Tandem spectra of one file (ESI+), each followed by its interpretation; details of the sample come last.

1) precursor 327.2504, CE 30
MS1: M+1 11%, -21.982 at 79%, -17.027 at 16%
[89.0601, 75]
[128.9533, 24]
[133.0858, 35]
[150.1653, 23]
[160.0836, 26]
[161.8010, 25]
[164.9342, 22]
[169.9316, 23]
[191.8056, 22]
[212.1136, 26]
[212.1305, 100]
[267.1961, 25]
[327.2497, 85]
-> Fragments with one fitting formula: 133.0858 C6H13O3+, 89.0601 C4H9O2+. tR 183 s.

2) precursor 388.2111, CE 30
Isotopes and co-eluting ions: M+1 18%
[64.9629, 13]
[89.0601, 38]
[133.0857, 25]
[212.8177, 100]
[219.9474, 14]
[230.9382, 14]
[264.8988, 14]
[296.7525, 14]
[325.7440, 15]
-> Best ion formula, uncertain: C22H30NO5+. Much of the strong signal is not assigned to this ion. tR 184 s.

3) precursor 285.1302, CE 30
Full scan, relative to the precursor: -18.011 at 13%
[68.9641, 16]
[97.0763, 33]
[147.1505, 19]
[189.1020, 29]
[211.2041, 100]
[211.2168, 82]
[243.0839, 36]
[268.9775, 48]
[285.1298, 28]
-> Mass differences fit C3H6 to 243.0839. tR 184 s.

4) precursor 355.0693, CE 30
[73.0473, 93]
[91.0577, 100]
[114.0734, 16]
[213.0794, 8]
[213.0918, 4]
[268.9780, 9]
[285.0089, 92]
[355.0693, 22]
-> Likely siloxane background ion. tR 182 s.

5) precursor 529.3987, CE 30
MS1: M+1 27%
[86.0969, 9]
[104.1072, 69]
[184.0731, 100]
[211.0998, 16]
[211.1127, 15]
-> Candidate ion formulas, none certain: C32H53N2O4+ 0.87. Under C32H53N2O4+: main product ions: 211.1127 C15H15O+, 104.1072 C5H14NO+, 86.0969 C5H12N+. tR 184 s.

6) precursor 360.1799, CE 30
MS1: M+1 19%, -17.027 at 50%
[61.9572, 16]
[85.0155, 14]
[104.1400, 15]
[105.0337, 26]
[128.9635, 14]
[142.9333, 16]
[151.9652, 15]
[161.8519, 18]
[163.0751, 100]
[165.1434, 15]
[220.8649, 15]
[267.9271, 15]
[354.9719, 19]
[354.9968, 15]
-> Best ion formula, uncertain: C20H26NO5+. tR 185 s.

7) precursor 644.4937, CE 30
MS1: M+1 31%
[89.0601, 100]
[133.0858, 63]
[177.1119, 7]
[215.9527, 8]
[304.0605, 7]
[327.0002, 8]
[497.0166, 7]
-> Likely formula C32H66O11 ([M+NH4]+, ion C32H70NO11+). Likely class: Organooxygen compounds. tR 185 s.
Structure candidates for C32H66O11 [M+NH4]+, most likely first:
CCCCCCCCCCCCOCCOCCOCCOCCOCCOCCOCCOCCOCCOCCO 0.20
CC(C)CC(C)CC(CC(C)C)OCCOCCOCCOCCOCCOCCOCCOCCOCCOCCO 0.06
CCCCCCCCCCC(C)OCCOCCOCCOCCOCCOCCOCCOCCOCCOCCO (in silico) 0.04
none of these 0.70
Peaks:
m/z 177.1119 C8H17O4+
m/z 133.0858 C6H13O3+
m/z 89.0601 C4H9O2+

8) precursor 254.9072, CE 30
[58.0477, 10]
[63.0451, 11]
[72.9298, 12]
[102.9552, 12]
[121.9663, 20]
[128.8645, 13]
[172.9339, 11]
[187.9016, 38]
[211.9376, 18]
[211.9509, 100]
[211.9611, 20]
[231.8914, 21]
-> Likely inorganic or metal-containing ion. tR 184 s.

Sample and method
Mass spectrometer: Thermo Q Exactive HF-X Orbitrap
Sample metadata: method: reversed phase C30, polarity switching; run type: pooled QC; sample source: Plasma VLDL Fraction; material: Blood (plasma); chromatography: Reversed phase; Thermo Accucore C30 (150 x 2.1 mm, 2.6 µm); sec fraction: QC Pool
Title: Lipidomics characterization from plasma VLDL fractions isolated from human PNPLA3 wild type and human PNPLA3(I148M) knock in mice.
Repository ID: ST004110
